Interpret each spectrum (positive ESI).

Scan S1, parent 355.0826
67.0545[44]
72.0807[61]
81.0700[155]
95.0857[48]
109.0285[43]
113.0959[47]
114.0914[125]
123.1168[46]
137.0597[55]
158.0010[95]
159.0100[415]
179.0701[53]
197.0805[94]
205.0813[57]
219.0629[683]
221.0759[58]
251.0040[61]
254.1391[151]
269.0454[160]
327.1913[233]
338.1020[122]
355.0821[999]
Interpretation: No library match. Formula: undetermined. Fragments with one fitting formula: 123.1168 C9H15+, 114.0914 C6H12NO+, 113.0959 C7H13O+, 109.0285 C6H5O2+, 95.0857 C7H11+, 81.0700 C6H9+, 72.0807 C4H10N+, 67.0545 C5H7+. tR 2.6 min.

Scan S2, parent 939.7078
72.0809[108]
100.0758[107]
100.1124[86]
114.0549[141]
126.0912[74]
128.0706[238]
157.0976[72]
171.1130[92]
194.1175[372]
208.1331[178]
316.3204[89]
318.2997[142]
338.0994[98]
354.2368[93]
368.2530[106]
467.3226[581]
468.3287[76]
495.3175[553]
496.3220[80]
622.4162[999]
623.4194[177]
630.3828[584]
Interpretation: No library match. Formula: undetermined. Fragments with one fitting formula: 171.1130 C8H15N2O2+, 157.0976 C7H13N2O2+, 128.0706 C6H10NO2+, 126.0912 C7H12NO+, 114.0549 C5H8NO2+, 100.1124 C6H14N+, 100.0758 C5H10NO+, 72.0809 C4H10N+. tR 6.0 min.

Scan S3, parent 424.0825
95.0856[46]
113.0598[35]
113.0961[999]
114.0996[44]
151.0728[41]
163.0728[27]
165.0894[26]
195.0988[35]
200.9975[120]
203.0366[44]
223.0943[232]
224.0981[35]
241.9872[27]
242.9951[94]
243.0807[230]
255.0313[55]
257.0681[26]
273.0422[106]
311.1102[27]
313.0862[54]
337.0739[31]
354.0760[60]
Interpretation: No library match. Ranked ion formulas (unconfirmed): C20H19NNaO6S+ (score 0.18, explains 93%). Fragments with one fitting formula: 113.0961 C7H13O+. tR 2.8 min.

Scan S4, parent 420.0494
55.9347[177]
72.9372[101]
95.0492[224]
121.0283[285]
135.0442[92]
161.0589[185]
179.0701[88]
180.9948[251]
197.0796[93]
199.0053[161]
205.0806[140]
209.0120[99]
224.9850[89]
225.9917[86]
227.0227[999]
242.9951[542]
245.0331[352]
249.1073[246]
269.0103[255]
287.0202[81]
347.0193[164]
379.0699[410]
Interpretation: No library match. Formula: undetermined. Fragments with one fitting formula: 95.0492 C6H7O+. tR 2.7 min.

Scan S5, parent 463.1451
113.0961[239] <C7H13O+>
136.0618[52]
190.0314[61] <C10H8NOS+>
203.0361[24]
205.0809[197] <C10H18ClS+>
211.0444[30]
237.1069[144] <C11H22ClOS+>
238.9673[33]
249.1070[999] <C12H22ClOS+>
250.0160[32]
250.1104[49]
255.0315[26]
263.0391[47]
273.0422[32]
280.0270[25]
281.0501[180] <C13H14ClN2OS+ (loss of C10H14O3)>
282.0527[28]
299.0601[26]
333.0442[26]
351.0562[55] <C16H16ClN2O3S+ (loss of C7H12O)>
393.1446[35]
445.1328[47]
Interpretation: C23H28ClN2O4S+; most likely C23H27ClN2O4S as [M+H]+. No structure assigned. Estimated probability 0.75. tR 2.8 min.
Chance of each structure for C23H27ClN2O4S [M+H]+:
  21% COc1ccc(CCC2(C3CCCC3)CC(O)=C(Sc3nccn3C)C(=O)O2)cc1Cl
  6% COc1ccc(CCC2(C3CCCC3)CC(=O)C(Sc3nccn3C)C(=O)O2)cc1Cl
  73% not listed

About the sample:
Sample origin: Alternaria
MS platform: Q Exactive
Study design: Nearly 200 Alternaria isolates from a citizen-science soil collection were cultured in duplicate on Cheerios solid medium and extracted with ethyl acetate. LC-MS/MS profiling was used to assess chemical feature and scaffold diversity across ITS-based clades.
Material: fungal culture extract
Method: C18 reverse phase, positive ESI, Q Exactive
Time: 3 weeks
Extract: ethyl acetate
Project: Chemical and Genetic Fungal Diversity
Tags: LCMS, ALTERNARIA
